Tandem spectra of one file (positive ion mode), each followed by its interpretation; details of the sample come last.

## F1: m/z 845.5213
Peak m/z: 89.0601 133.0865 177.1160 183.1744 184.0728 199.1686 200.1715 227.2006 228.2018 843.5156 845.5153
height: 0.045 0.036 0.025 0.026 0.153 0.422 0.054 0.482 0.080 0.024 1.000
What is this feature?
By mass alone: 89.0601 C4H9O2+. Elutes at 9.0 min.

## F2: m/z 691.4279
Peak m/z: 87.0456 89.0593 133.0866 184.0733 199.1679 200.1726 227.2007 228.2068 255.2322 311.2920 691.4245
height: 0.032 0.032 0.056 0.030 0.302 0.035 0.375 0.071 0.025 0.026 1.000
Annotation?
By mass alone: 89.0593 C4H9O2+. Elutes at 9.1 min.

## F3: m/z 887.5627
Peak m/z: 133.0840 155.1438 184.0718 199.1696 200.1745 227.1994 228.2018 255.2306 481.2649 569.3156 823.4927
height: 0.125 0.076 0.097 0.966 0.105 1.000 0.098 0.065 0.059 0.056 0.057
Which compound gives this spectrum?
Tentative composition C47H84O13P+. A better scan would help confirm this. Elutes at 9.0 min.

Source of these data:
Source given for the study: food metagenome
MS platform: maXis
Preparation in this study: Global FoodOmics ethanol extraction; C18 reversed-phase UHPLC; Bruker maXis Impact QTOF, positive polarity data-dependent LC-MS/MS.
Run details: material: roast beef; food type: Beef_sliced_prepackaged_or_deli_luncheon_meat; method: C18 RP-UHPLC, positive mode, Bruker maXis Impact; extract: ethanol; setting: food
Project: GFOP - Food subset - Ion Identity Networking
